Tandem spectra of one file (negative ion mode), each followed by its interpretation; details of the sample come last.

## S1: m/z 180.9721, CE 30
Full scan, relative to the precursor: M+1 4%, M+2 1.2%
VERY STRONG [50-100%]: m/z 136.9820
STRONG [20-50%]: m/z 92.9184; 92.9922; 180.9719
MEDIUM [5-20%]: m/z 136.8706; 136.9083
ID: Reads as inorganic or metal-containing ion. Estimated probability 0.80. Retention time: 11.5 min.

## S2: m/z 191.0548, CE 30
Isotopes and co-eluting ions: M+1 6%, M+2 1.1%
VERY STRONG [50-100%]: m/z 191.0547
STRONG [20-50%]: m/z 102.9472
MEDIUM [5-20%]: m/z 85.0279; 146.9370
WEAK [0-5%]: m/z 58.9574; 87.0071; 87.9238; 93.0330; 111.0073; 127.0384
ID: The ion is C7H11O6-. Retention time: 11.4 min.

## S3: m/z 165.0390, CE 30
VERY STRONG [50-100%]: m/z 75.0071 [C2H3O3- loss of C3H6O3]; 136.9309; 165.0390 [C5H9O6- (precursor)]
MEDIUM [5-20%]: m/z 59.0124 [C2H3O2- acetate or sugar cross-ring ion]; 87.0075 [C3H3O3- loss of C2H6O3]; 96.9678; 99.0075 [C4H3O3- loss of CH6O3]; 129.0180 [C5H5O4- loss of 2 H2O]
ID: [M-H]- of C5H10O6, probably Xylonic acid, O=C(O)C(O)C(O)C(O)CO. Estimated probability 0.80. The spectrum may be mixed. Retention time: 11.4 min.
Candidates for C5H10O6 [M-H]-, with the chance of each: Xylonic acid, O=C(O)C(O)C(O)C(O)CO 80%; other 20%

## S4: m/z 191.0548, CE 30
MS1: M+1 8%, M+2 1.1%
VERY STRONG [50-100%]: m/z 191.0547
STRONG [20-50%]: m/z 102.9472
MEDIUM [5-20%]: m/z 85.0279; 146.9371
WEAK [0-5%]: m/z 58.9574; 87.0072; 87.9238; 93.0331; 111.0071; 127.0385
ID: The ion is C7H11O6-. Retention time: 11.4 min.

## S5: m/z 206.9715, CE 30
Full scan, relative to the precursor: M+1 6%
VERY STRONG [50-100%]: m/z 162.9813 [C3F5O2- loss of CO2]
STRONG [20-50%]: m/z 118.9915 [C2F5- loss of C2O4]; 206.9716 [C4F5O4- (precursor)]
ID: Likely formula C4HF5O4 ([M-H]-, ion C4F5O4-). This scan alone may not settle the call. Estimated probability 0.70. Retention time: 11.5 min.

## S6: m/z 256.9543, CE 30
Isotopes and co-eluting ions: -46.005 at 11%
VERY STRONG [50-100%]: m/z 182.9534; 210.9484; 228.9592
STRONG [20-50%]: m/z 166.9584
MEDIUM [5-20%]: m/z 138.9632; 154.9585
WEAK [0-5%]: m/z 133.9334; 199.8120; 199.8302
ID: Reads as inorganic or metal-containing ion. Estimated probability 0.80. Retention time: 11.4 min.

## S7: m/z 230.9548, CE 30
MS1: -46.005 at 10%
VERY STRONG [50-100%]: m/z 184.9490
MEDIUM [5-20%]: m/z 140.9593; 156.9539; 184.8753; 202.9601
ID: Reads as inorganic or metal-containing ion. Estimated probability 0.80. Retention time: 11.4 min.

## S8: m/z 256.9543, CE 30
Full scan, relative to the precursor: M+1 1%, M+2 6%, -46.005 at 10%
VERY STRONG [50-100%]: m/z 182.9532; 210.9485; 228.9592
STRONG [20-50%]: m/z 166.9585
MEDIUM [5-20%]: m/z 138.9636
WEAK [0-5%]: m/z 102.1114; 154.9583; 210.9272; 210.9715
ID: Reads as inorganic or metal-containing ion. Estimated probability 0.80. Retention time: 11.3 min.

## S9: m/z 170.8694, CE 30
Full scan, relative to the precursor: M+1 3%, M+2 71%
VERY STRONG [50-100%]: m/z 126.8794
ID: Reads as inorganic or metal-containing ion. Estimated probability 0.65. Retention time: 11.5 min.

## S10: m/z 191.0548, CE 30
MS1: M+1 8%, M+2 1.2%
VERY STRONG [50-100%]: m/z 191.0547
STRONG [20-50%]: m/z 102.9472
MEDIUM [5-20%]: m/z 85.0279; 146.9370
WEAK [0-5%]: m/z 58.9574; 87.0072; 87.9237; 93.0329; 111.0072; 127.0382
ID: The ion is C7H11O6-. Retention time: 11.3 min.

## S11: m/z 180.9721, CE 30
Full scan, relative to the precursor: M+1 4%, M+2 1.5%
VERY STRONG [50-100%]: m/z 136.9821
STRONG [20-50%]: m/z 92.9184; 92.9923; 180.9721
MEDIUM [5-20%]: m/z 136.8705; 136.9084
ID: Reads as inorganic or metal-containing ion. Estimated probability 0.80. Retention time: 11.4 min.

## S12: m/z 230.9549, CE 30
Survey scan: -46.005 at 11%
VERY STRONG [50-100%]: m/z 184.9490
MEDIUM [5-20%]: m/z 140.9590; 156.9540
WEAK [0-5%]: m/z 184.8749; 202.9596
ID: Reads as inorganic or metal-containing ion. Estimated probability 0.80. Retention time: 11.5 min.

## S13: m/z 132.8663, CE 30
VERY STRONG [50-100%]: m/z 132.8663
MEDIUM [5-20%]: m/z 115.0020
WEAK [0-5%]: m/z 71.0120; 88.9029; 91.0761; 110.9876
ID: No annotation. Retention time: 11.4 min.

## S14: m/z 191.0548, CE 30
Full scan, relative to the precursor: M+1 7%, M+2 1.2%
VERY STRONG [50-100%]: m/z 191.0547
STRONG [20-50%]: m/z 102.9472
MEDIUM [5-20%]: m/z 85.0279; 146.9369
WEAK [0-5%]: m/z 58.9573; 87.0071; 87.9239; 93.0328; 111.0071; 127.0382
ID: The ion is C7H11O6-. Retention time: 11.5 min.

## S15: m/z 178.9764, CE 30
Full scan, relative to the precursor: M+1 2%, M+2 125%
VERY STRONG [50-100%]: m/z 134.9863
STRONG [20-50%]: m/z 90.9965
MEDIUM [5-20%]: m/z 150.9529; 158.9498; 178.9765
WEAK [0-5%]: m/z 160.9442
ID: Reads as inorganic or metal-containing ion. Estimated probability 0.80. Retention time: 11.5 min.

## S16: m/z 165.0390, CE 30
VERY STRONG [50-100%]: m/z 75.0071 [C2H3O3- loss of C3H6O3]; 136.9308; 165.0390 [C5H9O6- (precursor)]
MEDIUM [5-20%]: m/z 87.0071 [C3H3O3- loss of C2H6O3]; 96.9680; 99.0069 [C4H3O3- loss of CH6O3]; 129.0176 [C5H5O4- loss of 2 H2O]
WEAK [0-5%]: m/z 78.9574; 108.9356
ID: [M-H]- of C5H10O6, probably Xylonic acid, O=C(O)C(O)C(O)C(O)CO. Class: Organooxygen compounds. Estimated probability 0.79. The spectrum may be mixed. Retention time: 11.3 min.
Candidates for C5H10O6 [M-H]-, with the chance of each: Xylonic acid, O=C(O)C(O)C(O)C(O)CO 79%; other 21%

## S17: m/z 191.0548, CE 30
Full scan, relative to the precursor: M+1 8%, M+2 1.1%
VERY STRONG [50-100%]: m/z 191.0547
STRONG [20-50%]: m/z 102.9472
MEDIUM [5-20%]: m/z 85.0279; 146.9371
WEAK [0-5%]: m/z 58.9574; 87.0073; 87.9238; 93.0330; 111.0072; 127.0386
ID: The ion is C7H11O6-. Retention time: 11.5 min.

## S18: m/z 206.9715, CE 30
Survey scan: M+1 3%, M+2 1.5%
VERY STRONG [50-100%]: m/z 162.9814 [C3F5O2- loss of CO2]
STRONG [20-50%]: m/z 118.9914 [C2F5- loss of C2O4]; 206.9715 [C4F5O4- (precursor)]
ID: Likely formula C4HF5O4 ([M-H]-, ion C4F5O4-). This scan alone may not settle the call. Estimated probability 0.70. Retention time: 11.4 min.

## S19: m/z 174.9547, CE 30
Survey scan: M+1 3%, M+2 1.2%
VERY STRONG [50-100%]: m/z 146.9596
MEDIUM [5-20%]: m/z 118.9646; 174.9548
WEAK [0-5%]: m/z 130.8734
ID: Likely calcium adduct ion: CaC3H3O6-. Estimated probability 0.89. Retention time: 11.5 min.

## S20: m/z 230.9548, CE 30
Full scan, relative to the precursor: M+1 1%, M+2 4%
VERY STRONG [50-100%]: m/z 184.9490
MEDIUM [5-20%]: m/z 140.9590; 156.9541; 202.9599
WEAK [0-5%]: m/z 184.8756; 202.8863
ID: Reads as inorganic or metal-containing ion. Estimated probability 0.80. Retention time: 11.4 min.

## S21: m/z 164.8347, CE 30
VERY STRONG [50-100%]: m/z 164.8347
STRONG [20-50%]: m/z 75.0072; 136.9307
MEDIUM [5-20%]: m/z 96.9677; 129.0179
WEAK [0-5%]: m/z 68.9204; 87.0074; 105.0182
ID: Reads as inorganic or metal-containing ion. Estimated probability 0.80. The spectrum may be mixed. Retention time: 11.5 min.

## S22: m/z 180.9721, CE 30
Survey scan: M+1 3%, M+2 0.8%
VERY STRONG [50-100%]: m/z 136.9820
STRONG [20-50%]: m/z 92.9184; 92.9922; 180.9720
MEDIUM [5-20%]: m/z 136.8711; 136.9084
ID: Reads as inorganic or metal-containing ion. Estimated probability 0.80. Retention time: 11.4 min.

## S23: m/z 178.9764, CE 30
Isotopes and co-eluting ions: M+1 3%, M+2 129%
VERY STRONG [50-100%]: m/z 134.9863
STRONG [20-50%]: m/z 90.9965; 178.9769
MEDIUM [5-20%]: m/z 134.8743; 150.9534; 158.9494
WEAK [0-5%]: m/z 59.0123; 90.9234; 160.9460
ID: Reads as inorganic or metal-containing ion. Estimated probability 0.80. Retention time: 11.3 min.

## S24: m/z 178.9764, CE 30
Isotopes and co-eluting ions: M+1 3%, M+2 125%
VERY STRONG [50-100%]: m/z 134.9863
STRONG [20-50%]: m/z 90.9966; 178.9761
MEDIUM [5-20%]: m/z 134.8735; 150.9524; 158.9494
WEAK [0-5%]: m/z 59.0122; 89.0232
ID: Reads as inorganic or metal-containing ion. Estimated probability 0.80. Retention time: 11.5 min.

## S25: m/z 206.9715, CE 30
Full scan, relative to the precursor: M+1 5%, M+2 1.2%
VERY STRONG [50-100%]: m/z 162.9814 [C3F5O2- loss of CO2]
STRONG [20-50%]: m/z 118.9914 [C2F5- loss of C2O4]; 206.9711 [C4F5O4- (precursor)]
WEAK [0-5%]: m/z 75.0016; 201.2435
ID: Likely formula C4HF5O4 ([M-H]-, ion C4F5O4-). This scan alone may not settle the call. Estimated probability 0.70. Retention time: 11.4 min.

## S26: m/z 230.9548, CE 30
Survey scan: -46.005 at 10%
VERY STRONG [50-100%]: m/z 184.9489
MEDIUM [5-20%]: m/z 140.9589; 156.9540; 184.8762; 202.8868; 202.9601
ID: Reads as inorganic or metal-containing ion. Estimated probability 0.80. Retention time: 11.3 min.

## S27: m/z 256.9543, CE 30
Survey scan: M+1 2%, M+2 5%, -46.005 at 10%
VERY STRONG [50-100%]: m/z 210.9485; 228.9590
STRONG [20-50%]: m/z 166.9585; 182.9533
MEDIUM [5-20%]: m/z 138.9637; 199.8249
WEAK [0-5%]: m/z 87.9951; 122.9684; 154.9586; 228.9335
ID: Reads as inorganic or metal-containing ion. Estimated probability 0.80. Retention time: 11.5 min.

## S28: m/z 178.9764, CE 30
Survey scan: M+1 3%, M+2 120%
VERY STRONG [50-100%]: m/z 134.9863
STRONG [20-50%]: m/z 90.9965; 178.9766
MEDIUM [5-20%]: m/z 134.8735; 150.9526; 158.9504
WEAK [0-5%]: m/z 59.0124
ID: Reads as inorganic or metal-containing ion. Estimated probability 0.80. Retention time: 11.4 min.

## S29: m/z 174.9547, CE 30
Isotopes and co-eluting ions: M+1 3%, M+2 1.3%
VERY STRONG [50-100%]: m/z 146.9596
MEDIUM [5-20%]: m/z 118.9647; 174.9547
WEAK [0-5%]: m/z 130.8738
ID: Likely calcium adduct ion: CaC3H3O6-. Estimated probability 0.89. Retention time: 11.4 min.

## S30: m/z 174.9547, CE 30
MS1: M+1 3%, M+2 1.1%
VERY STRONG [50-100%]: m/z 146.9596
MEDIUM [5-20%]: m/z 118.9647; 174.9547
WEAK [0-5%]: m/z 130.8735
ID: Likely calcium adduct ion: CaC3H3O6-. Estimated probability 0.89. Retention time: 11.5 min.

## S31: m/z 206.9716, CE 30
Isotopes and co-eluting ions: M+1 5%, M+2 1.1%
VERY STRONG [50-100%]: m/z 162.9813 [C3F5O2- loss of CO2]
STRONG [20-50%]: m/z 118.9915 [C2F5- loss of C2O4]; 206.9719 [C4F5O4- (precursor)]
WEAK [0-5%]: m/z 54.9154; 154.8587; 201.2476
ID: Likely formula C4HF5O4 ([M-H]-, ion C4F5O4-). This scan alone may not settle the call. Estimated probability 0.70. Retention time: 11.3 min.

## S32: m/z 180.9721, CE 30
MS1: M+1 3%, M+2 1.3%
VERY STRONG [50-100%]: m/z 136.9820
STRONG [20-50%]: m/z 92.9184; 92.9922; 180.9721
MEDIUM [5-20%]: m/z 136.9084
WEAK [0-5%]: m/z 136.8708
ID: Reads as inorganic or metal-containing ion. Estimated probability 0.80. Retention time: 11.5 min.

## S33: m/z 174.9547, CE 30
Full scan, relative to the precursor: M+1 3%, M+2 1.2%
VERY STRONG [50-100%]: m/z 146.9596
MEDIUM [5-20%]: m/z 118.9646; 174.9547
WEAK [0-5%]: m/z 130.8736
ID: Likely calcium adduct ion: CaC3H3O6-. Estimated probability 0.89. Retention time: 11.4 min.

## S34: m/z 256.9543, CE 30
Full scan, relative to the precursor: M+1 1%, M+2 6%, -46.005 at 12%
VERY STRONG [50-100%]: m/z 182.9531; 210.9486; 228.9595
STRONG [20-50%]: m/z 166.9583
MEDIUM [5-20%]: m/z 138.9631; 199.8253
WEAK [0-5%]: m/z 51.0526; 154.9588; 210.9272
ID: Reads as inorganic or metal-containing ion. Estimated probability 0.80. Retention time: 11.4 min.

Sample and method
MS platform: Thermo Q Exactive Plus Orbitrap
Sample metadata: method: HILIC, negative mode; run type: pooled QC; material: Jejunum
Dataset: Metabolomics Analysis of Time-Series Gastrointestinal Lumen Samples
